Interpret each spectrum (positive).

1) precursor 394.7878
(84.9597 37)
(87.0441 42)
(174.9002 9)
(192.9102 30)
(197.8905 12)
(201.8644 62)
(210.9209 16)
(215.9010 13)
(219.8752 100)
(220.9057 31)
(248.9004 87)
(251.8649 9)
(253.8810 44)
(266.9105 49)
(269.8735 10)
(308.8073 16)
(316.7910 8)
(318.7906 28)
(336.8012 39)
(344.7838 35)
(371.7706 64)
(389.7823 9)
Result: Likely inorganic or metal-containing ion. (p = 0.80). Elutes at 8.4 min.

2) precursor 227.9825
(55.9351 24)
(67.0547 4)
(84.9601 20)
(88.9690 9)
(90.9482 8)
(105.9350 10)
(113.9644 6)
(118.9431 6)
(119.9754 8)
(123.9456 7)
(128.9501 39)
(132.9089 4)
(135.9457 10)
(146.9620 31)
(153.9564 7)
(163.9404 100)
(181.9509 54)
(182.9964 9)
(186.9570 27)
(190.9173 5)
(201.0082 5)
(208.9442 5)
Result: Likely inorganic or metal-containing ion. (p = 0.80). Elutes at 9.2 min.

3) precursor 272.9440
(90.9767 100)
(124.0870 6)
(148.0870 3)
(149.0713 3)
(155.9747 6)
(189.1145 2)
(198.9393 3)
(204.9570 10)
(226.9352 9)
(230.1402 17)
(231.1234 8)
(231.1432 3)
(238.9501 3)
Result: Likely inorganic or metal-containing ion. A better scan would help confirm this. (p = 0.78). Elutes at 8.2 min.

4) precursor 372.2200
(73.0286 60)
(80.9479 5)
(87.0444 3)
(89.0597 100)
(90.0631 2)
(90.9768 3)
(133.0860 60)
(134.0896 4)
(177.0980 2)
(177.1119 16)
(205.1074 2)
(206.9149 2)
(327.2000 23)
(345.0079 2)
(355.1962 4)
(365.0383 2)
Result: Fragments with one fitting formula: 89.0597 C4H9O2+, 73.0286 C3H5O2+. Possible markers: 89.0597 (polyethylene glycol unit). Ranked ion formulas (unconfirmed): C19H34NO4S+ (score 0.73, explains 54%). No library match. Elutes at 7.8 min.

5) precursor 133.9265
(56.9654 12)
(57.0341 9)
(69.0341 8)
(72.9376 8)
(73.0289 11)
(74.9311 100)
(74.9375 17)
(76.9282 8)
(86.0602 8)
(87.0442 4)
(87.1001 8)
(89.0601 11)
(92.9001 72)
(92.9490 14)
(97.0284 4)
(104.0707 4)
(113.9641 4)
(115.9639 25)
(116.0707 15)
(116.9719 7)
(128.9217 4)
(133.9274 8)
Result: Likely inorganic or metal-containing ion. A better scan would help confirm this. (p = 0.78). Elutes at 9.2 min.

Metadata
Source given for the study: environmental samples
Acquired on: Q Exactive
Preparation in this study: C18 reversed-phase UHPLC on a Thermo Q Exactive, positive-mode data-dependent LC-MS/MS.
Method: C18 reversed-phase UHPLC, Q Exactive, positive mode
Project: EMP 500 Metabolomics
